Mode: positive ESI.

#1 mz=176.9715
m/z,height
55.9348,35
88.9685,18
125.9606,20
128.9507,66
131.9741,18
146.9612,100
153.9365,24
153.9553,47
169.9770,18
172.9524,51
Reads as inorganic or metal-containing ion. Confidence 0.80. tR 6.7 min.

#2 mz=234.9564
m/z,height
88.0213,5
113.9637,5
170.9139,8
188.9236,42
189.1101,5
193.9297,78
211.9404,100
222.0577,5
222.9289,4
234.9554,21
Reads as inorganic or metal-containing ion. Confidence 0.80. tR 6.7 min.

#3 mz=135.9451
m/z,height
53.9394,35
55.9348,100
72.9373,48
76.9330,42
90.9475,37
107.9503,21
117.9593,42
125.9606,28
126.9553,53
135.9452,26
Reads as inorganic or metal-containing ion. Confidence 0.80. tR 6.7 min.

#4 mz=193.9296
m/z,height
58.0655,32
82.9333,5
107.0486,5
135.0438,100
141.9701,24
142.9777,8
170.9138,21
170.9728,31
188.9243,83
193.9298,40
Unassigned. tR 6.8 min.

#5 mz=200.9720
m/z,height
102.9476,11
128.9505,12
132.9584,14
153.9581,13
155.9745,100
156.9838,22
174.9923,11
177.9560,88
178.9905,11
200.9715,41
Reads as inorganic or metal-containing ion. Confidence 0.80. tR 6.9 min.

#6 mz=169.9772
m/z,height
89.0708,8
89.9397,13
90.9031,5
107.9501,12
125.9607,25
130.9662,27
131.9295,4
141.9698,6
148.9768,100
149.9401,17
Reads as inorganic or metal-containing ion. Confidence 0.80. tR 6.9 min.

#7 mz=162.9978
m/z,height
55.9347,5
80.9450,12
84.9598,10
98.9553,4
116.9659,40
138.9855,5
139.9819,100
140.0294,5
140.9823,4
Reads as inorganic or metal-containing ion. Confidence 0.80. tR 7.0 min.

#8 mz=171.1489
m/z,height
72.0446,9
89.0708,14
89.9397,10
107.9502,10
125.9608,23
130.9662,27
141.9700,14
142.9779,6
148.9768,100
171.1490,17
Tentative composition C9H19N2O+. Some main peaks are unassigned, so the spectrum may be mixed. tR 7.0 min.

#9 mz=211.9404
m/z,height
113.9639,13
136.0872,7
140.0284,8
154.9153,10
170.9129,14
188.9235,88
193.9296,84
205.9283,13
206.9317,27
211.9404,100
Reads as inorganic or metal-containing ion. Confidence 0.80. tR 7.1 min.

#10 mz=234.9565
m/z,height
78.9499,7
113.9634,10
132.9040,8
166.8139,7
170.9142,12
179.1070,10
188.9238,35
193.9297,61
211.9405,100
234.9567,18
Reads as inorganic or metal-containing ion. Confidence 0.80. tR 7.2 min.

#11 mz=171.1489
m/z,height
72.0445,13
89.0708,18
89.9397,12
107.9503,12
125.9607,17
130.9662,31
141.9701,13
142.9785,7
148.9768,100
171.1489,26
Tentative composition C9H19N2O+. Some main peaks are unassigned, so the spectrum may be mixed. tR 7.6 min.

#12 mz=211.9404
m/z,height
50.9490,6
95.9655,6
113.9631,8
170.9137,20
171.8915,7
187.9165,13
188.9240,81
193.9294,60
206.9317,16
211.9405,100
Reads as inorganic or metal-containing ion. Confidence 0.80. tR 7.6 min.

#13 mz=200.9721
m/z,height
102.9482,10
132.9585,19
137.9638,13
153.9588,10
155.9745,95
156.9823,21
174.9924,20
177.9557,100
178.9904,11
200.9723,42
Reads as inorganic or metal-containing ion. Confidence 0.80. tR 7.9 min.

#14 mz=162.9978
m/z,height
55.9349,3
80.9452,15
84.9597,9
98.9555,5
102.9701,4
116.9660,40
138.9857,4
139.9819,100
Reads as inorganic or metal-containing ion. Confidence 0.80. tR 8.0 min.

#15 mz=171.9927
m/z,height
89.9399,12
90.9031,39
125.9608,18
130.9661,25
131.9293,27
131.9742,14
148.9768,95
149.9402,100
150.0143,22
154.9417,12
Reads as inorganic or metal-containing ion. Confidence 0.80. tR 8.1 min.

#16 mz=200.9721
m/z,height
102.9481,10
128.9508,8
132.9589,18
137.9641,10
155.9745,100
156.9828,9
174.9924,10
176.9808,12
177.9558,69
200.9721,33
Reads as inorganic or metal-containing ion. Confidence 0.80. tR 8.4 min.

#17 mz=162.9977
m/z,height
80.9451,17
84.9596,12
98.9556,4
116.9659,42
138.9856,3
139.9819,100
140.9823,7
Reads as inorganic or metal-containing ion. Confidence 0.80. tR 8.5 min.

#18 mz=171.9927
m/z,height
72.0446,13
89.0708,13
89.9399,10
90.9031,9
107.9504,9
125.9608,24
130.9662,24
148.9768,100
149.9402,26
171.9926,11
Reads as inorganic or metal-containing ion. Confidence 0.80. tR 8.5 min.

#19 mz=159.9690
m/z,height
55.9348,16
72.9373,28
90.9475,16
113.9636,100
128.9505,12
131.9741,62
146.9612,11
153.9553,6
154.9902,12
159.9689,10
Reads as inorganic or metal-containing ion. Confidence 0.80. tR 8.8 min.

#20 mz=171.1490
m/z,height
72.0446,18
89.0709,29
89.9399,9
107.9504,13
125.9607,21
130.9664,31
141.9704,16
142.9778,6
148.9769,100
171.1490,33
Tentative composition C9H19N2O+. Some main peaks are unassigned, so the spectrum may be mixed. tR 8.9 min.

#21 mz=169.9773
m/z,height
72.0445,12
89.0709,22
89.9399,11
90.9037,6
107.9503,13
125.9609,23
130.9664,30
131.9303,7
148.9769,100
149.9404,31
Reads as inorganic or metal-containing ion. Confidence 0.80. tR 9.0 min.

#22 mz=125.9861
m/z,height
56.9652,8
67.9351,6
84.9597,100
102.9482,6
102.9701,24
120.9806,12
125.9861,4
Reads as inorganic or metal-containing ion. Confidence 0.80. tR 9.1 min.

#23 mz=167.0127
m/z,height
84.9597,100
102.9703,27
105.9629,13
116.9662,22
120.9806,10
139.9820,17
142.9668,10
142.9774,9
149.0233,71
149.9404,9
Reads as inorganic or metal-containing ion. Confidence 0.65. tR 9.1 min.

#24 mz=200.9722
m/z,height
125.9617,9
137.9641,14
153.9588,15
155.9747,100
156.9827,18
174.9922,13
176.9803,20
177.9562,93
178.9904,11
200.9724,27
Reads as inorganic or metal-containing ion. Confidence 0.80. tR 9.4 min.

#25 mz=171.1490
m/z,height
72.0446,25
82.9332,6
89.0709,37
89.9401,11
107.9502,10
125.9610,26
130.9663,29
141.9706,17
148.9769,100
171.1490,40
Tentative composition C9H19N2O+. Some main peaks are unassigned, so the spectrum may be mixed. tR 9.5 min.

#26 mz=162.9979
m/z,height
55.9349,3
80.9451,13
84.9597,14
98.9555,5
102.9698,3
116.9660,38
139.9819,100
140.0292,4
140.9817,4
Reads as inorganic or metal-containing ion. Confidence 0.80. tR 9.5 min.

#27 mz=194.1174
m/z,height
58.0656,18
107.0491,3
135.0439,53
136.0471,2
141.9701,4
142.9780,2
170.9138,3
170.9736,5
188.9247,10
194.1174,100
Tentative composition C11H16NO2+. The call may need more than this one scan. Confidence 0.77. tR 9.5 min.
Chance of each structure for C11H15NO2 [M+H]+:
Butyl 4-aminobenzoate, CCCCOC(=O)c1ccc(N)cc1, p=0.21
pentyl pyridine-4-carboxylate, CCCCCOC(=O)c1ccncc1, p=0.05
not listed, p=0.74
Annotated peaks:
m/z 194.1174 precursor
m/z 135.0439 C8H7O2+ loss of C3H9N
m/z 107.0491 C7H7O+ loss of C4H9NO
m/z 58.0656 C3H8N+

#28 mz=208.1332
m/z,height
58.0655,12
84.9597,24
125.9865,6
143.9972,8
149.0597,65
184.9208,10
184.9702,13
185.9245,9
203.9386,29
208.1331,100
Tentative composition C12H18NO2+. The call may need more than this one scan. tR 9.9 min.

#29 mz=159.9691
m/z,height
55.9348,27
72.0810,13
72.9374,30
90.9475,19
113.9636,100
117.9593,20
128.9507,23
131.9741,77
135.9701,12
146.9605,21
Reads as inorganic or metal-containing ion. Confidence 0.80. tR 9.9 min.

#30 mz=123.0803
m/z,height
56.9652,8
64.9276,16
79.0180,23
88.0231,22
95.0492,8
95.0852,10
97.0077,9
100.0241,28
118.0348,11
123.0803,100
C8H11O+; most likely C8H10O as [M+H]+. No structure assigned. tR 9.9 min.

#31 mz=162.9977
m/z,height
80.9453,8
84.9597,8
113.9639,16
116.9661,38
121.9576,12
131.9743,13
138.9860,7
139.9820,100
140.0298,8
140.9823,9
Reads as inorganic or metal-containing ion. Confidence 0.80. tR 10.0 min.

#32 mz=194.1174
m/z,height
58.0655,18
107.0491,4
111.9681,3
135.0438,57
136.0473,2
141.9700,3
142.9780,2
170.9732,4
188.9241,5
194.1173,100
Tentative composition C11H16NO2+. The call may need more than this one scan. Confidence 0.84. tR 10.0 min.
Chance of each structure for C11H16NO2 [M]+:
(4-carboxyphenyl)methyl-trimethylazanium, C[N+](C)(C)Cc1ccc(C(=O)O)cc1, p=0.41
(3-carboxyphenyl)methyl-trimethylazanium, C[N+](C)(C)Cc1cccc(C(=O)O)c1, p=0.04
not listed, p=0.55
Annotated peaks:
m/z 194.1173 precursor
m/z 135.0438 C8H7O2+ loss of C3H9N
m/z 107.0491 C7H7O+ loss of C4H9NO
m/z 58.0655 C3H8N+

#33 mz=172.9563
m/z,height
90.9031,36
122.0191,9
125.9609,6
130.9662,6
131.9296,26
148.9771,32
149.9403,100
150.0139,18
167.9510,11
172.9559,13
Reads as inorganic or metal-containing ion. Confidence 0.80. tR 10.0 min.

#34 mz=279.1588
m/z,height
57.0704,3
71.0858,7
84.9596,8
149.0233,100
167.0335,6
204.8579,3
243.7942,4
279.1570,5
[M+H]+ of C16H22O4; a weak lead is MEHP, CCCCC(CC)COC(=O)c1ccccc1C(=O)O or something close to it. Likely class: Benzene and substituted derivatives. Confidence 0.65. tR 10.1 min.
Chance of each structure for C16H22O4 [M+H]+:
MEHP, CCCCC(CC)COC(=O)c1ccccc1C(=O)O, p=0.33
Octyl hydrogen phthalate, CCCCCCCCOC(=O)c1ccccc1C(=O)O, p=0.04
not listed, p=0.63
Annotated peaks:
m/z 279.1570 precursor
m/z 167.0335 C8H7O4+
m/z 149.0233 C8H5O3+
m/z 71.0858 C5H11+

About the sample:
MS platform: Q Exactive
This injection: run type: blank; method: positive mode, C18 column, Q Exactive
Project: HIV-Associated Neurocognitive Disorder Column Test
